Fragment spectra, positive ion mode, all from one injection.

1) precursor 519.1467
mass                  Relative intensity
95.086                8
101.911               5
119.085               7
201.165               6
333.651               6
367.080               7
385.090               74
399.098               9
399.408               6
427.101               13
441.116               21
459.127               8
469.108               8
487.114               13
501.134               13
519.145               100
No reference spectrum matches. No formula scored well. Mass differences fit C2H4O2 to 459.127. Small ions: 119.085 C9H11+, 95.086 C7H11+. Retention 3.9 min.

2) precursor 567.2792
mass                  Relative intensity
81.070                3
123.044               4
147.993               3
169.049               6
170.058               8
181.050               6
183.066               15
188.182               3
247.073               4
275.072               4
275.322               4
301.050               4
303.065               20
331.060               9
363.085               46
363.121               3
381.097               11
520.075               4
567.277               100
Tentative composition C27H44NaO11+. This ion alone may not settle the call. Retention 3.9 min.

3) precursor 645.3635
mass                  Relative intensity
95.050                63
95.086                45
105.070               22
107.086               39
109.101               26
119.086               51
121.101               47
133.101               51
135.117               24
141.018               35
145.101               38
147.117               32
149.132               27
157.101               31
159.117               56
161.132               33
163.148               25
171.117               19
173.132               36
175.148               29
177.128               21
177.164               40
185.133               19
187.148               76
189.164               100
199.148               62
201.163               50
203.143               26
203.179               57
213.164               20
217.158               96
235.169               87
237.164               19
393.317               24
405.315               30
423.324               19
[M+H-H2O]+ of C36H54O11; a weak lead is CC1(C)CCC2(C(=O)O)CCC3(C)C(=CCC4C5(C)CC(O)C(OC6OC(C(=O)O)C(O)C(O)C6O)C(C)(C=O)C5CCC43C)C2C1 or something close to it. (p = 0.68). Retention 4.0 min.
Fragment ions: 405.315 = C29H41O+; 393.317 = C28H41O+; 237.164 = C18H21+; 235.169 = C15H23O2+; 217.158 = C15H21O+; 213.164 = C16H21+; 203.179 = C15H23+; 203.143 = C14H19O+; 201.163 = C15H21+; 199.148 = C15H19+; 189.164 = C14H21+; 187.148 = C14H19+; 185.133 = C14H17+; 177.164 = C13H21+; 177.128 = C12H17O+; 175.148 = C13H19+; 173.132 = C13H17+; 171.117 = C13H15+; 163.148 = C12H19+; 161.132 = C12H17+; 159.117 = C12H15+; 157.101 = C12H13+; 149.132 = C11H17+; 147.117 = C11H15+; 145.101 = C11H13+; 141.018 = C6H5O4+; 135.117 = C10H15+; 133.101 = C10H13+; 121.101 = C9H13+; 119.086 = C9H11+; 109.101 = C8H13+; 107.086 = C8H11+; 105.070 = C8H9+; 95.086 = C7H11+; 95.050 = C6H7O+

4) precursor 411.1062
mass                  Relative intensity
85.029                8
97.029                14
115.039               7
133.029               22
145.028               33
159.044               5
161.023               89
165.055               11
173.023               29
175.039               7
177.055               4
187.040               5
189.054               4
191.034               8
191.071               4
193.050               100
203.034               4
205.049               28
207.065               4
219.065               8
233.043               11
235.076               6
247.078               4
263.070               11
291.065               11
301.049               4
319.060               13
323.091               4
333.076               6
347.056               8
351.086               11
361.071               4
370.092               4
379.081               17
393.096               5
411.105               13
Tentative composition C22H19O8+. (p = 0.50). Retention 3.9 min.
Fragment ions: 411.105 = C22H19O8+ (precursor); 379.081 = C21H15O7+ (CH4O lost); 361.071 = C21H13O6+ (CH6O2 lost); 347.056 = C20H11O6+ (C2H8O2 lost); 333.076 = C20H13O5+ (C2H6O3 lost); 319.060 = C19H11O5+ (C3H8O3 lost); 291.065 = C18H11O4+; 235.076 = C16H11O2+; 219.065 = C12H11O4+; 207.065 = C11H11O4+; 205.049 = C11H9O4+; 203.034 = C11H7O4+; 193.050 = C10H9O4+; 191.071 = C11H11O3+; 191.034 = C10H7O4+; 187.040 = C11H7O3+; 177.055 = C10H9O3+; 175.039 = C10H7O3+; 165.055 = C9H9O3+; 161.023 = C9H5O3+; 159.044 = C10H7O2+; 145.028 = C9H5O2+; 133.029 = C8H5O2+; 115.039 = C5H7O3+; 97.029 = C5H5O2+; 85.029 = C4H5O2+

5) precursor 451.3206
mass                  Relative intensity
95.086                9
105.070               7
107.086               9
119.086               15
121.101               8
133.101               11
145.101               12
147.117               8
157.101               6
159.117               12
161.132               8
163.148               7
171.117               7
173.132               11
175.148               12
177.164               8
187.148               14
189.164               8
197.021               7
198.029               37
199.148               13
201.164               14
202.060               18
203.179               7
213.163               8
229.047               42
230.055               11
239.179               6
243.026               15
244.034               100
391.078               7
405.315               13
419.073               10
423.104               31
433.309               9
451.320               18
Ion formula C30H43O3+; adduct and structure open. This scan alone may not settle the call. Some main peaks are unassigned, so the spectrum may be mixed. Retention 3.9 min.

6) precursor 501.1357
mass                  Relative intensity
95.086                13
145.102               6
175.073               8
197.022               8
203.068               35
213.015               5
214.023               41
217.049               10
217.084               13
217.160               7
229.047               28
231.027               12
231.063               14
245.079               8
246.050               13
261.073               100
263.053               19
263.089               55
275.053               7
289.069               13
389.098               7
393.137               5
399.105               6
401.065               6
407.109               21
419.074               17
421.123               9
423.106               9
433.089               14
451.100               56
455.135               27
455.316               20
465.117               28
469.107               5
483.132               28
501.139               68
Likely metal adduct ion. (p = 0.50). Retention 3.9 min.

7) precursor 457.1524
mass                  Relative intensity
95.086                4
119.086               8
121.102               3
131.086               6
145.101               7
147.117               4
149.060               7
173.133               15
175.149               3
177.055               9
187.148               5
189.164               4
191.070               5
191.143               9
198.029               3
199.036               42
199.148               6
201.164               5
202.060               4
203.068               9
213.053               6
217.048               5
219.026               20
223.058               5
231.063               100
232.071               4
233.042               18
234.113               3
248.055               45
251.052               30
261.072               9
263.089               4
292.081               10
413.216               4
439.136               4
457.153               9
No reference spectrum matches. No formula scored well. Small ions: 173.133 C13H17+, 131.086 C10H11+, 119.086 C9H11+. Retention 3.8 min.

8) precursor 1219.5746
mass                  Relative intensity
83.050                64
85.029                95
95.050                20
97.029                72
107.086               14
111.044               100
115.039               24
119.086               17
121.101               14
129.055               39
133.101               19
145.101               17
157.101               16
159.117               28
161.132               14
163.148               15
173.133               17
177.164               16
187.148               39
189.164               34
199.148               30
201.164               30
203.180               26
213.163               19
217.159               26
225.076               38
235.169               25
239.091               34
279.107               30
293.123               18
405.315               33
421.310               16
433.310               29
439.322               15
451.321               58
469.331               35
[M+H-H2O]+ of C58H92O28; a weak lead is CC1OC(OC2C(OC(=O)C34CCC(C)(C)CC3C3=CCC5C6(C)CC(O)C(OC7OC(CO)C(O)C(OC8OC(CO)C(O)C(O)C8O)C7O)C(C)(C(=O)O)C6CCC5(C)C3(C)CC4)OCC(O)C2O)C(O)C(O)C1OC1OCC(O)C(O)C1O or something close to it. Likely class: Prenol lipids. (p = 0.51). Retention 4.0 min.
Fragment ions: 451.321 = C30H43O3+; 439.322 = C29H43O3+; 405.315 = C29H41O+; 293.123 = C12H21O8+; 239.091 = C12H15O5+; 225.076 = C11H13O5+; 217.159 = C15H21O+; 203.180 = C15H23+; 201.164 = C15H21+; 199.148 = C15H19+; 189.164 = C14H21+; 187.148 = C14H19+; 177.164 = C13H21+; 173.133 = C13H17+; 163.148 = C12H19+; 161.132 = C12H17+; 159.117 = C12H15+; 157.101 = C12H13+; 145.101 = C11H13+; 133.101 = C10H13+; 129.055 = C6H9O3+; 121.101 = C9H13+; 119.086 = C9H11+; 115.039 = C5H7O3+; 111.044 = C6H7O2+; 107.086 = C8H11+; 97.029 = C5H5O2+; 95.050 = C6H7O+; 85.029 = C4H5O2+; 83.050 = C5H7O+

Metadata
Source: Stachytarpheta cayennensis
Acquired on: Q Exactive
Method: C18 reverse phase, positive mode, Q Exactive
Latitude and longitude as deposited: 21.62 N, 158.02 W
Material: plant
Extract: methanol-water (4:1)
Data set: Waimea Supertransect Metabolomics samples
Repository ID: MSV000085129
